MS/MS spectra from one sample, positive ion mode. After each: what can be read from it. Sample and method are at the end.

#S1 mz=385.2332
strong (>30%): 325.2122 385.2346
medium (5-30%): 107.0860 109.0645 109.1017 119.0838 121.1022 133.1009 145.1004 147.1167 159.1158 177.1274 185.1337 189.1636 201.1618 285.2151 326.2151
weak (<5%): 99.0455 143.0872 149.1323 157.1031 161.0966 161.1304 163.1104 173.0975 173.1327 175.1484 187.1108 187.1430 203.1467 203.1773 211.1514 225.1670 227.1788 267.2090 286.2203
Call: Mass differences fit C2H4O2 to 325.2122. Low-mass fragments fit 173.1327 C13H17+, 149.1323 C11H17+, 147.1167 C11H15+, 133.1009 C10H13+, 109.1017 C8H13+, 107.0860 C8H11+. No formula scored well. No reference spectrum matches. tR 337 s.

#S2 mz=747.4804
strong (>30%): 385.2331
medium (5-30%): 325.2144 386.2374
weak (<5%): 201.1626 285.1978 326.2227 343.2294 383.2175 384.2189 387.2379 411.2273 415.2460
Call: Ion formula probably C44H68NaO8+. A better scan would help confirm this. tR 338 s.

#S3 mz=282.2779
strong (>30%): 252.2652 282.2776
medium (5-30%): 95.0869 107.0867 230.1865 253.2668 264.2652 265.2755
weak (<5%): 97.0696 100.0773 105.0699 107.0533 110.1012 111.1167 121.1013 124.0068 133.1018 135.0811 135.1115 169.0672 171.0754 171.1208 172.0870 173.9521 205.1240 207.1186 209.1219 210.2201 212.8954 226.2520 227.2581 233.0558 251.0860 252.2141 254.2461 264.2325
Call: Low-mass fragments fit 111.1167 C8H15+. No formula scored well. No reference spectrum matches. tR 342 s.

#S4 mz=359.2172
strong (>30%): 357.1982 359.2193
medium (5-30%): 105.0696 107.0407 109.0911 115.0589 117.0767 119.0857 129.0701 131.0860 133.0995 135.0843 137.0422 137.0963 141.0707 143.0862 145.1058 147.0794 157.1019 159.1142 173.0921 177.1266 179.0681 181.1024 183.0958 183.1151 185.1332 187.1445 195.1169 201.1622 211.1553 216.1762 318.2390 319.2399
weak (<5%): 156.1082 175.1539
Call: Low-mass fragments fit 173.0921 C7H13N2O3+, 157.1019 C12H13+, 143.0862 C11H11+, 137.0963 C9H13O+, 131.0860 C10H11+, 129.0701 C10H9+, 119.0857 C9H11+, 105.0696 C8H9+. No formula scored well. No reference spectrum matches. tR 345 s.

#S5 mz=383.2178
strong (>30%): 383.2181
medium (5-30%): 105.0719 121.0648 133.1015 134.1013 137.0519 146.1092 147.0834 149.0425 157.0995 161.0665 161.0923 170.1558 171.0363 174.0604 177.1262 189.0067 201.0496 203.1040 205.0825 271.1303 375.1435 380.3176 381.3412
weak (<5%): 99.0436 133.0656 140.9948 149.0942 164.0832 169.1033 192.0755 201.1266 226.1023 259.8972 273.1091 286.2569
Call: Low-mass fragments fit 161.0923 C6H13N2O3+, 133.1015 C10H13+, 121.0648 C8H9O+. No formula scored well. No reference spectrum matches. tR 346 s.

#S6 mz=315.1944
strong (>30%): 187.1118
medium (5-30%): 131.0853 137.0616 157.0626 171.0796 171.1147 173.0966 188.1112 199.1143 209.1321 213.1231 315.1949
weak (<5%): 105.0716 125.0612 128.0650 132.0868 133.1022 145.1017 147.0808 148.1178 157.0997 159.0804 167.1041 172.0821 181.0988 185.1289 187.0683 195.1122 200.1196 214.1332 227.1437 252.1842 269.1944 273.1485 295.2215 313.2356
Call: Ion formula probably C20H27O3+. A better scan would help confirm this. tR 350 s.
Annotated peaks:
- 131.0853: C10H11+
- 133.1022: C10H13+
- 147.0808: C10H11O+
- 171.0796: C12H11O+
- 173.0966: C12H13O+
- 187.1118: C13H15O+
- 209.1321: C16H17+
- 227.1437: C16H19O+ loss of C4H8O2
- 315.1949: precursor

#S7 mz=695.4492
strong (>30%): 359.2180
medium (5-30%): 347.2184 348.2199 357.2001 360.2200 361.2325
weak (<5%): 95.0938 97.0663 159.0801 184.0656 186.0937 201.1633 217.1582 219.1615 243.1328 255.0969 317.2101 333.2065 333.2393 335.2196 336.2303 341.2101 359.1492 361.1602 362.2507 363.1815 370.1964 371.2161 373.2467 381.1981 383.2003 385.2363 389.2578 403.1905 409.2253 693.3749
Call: Ion formula probably C40H64NaO8+. A better scan would help confirm this. tR 352 s.

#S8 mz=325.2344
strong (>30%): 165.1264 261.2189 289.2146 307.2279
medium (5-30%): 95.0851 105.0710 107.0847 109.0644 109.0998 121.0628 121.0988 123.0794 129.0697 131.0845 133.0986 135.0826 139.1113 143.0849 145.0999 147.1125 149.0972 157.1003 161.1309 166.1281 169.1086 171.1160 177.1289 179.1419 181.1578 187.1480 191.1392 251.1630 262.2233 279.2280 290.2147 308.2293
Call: Mass differences fit CH2O2 to 279.2280, CH2O2 + H2O to 261.2189. Low-mass fragments fit 169.1086 C7H13N4O+, 147.1125 C6H15N2O2+, 95.0851 C7H11+. No formula scored well. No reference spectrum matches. tR 352 s.

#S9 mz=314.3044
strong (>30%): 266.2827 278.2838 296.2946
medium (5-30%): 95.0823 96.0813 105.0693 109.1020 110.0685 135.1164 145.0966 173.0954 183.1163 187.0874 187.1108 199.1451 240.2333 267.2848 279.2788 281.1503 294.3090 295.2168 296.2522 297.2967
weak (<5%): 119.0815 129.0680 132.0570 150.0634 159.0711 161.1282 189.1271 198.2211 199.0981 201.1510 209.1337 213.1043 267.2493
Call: Mass differences fit H2O to 296.2946, 2 H2O to 278.2838. Low-mass fragments fit 96.0813 C6H10N+. No formula scored well. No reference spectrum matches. tR 354 s.

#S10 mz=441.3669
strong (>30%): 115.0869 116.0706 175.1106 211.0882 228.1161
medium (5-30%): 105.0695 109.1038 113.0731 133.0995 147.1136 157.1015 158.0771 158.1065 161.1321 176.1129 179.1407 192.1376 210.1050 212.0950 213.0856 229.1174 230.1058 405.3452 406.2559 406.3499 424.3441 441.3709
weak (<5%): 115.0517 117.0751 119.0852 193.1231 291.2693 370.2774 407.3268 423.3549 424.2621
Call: Low-mass fragments fit 161.1321 C12H17+, 157.1015 C12H13+, 116.0706 C5H10NO2+, 115.0869 C5H11N2O+, 105.0695 C8H9+. No formula scored well. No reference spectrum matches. tR 358 s.

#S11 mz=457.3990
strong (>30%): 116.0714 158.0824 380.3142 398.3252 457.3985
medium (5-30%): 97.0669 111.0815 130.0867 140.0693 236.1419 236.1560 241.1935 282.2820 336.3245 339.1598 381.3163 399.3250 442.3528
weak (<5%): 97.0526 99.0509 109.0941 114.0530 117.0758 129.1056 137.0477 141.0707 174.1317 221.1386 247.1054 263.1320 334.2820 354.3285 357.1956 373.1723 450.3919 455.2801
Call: Mass differences fit C3H9N to 398.3252. Low-mass fragments fit 130.0867 C6H12NO2+. No formula scored well. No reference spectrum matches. tR 359 s.

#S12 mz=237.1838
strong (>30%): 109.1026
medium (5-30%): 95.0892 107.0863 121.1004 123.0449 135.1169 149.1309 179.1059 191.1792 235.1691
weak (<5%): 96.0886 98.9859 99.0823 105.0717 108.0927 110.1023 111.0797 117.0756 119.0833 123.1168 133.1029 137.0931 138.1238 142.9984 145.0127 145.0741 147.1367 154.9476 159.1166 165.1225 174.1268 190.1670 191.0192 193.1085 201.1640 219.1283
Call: Ion formula probably C15H25O2+. tR 362 s.

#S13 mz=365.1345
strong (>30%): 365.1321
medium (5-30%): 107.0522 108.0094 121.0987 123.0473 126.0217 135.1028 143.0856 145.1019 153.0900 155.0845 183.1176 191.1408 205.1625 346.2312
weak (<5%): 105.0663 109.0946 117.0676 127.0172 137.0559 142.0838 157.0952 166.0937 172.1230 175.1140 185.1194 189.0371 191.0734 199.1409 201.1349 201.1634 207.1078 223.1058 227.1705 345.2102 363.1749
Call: Low-mass fragments fit 145.1019 C11H13+, 143.0856 C11H11+, 105.0663 C3H9N2O2+. No formula scored well. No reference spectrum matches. tR 364 s.

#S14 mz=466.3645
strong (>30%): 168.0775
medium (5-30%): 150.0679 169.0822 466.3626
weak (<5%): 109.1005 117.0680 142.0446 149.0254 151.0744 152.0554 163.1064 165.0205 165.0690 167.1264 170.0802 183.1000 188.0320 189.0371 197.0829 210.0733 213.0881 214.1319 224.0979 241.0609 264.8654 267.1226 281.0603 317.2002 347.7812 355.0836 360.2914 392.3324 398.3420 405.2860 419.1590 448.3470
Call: Formula candidates: C26H48N3O4+ (46% of fragment height). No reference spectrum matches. tR 370 s.

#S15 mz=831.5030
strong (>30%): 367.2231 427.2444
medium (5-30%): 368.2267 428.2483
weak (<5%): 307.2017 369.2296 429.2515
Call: Composition C48H72NaO10+; not identified further. tR 378 s.

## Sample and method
Organism listed for the study: Coral
MS platform: Q Exactive
Study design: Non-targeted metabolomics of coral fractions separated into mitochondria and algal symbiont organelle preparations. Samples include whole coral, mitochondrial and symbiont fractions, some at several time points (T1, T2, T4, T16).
Project: Coral Organelles
Repository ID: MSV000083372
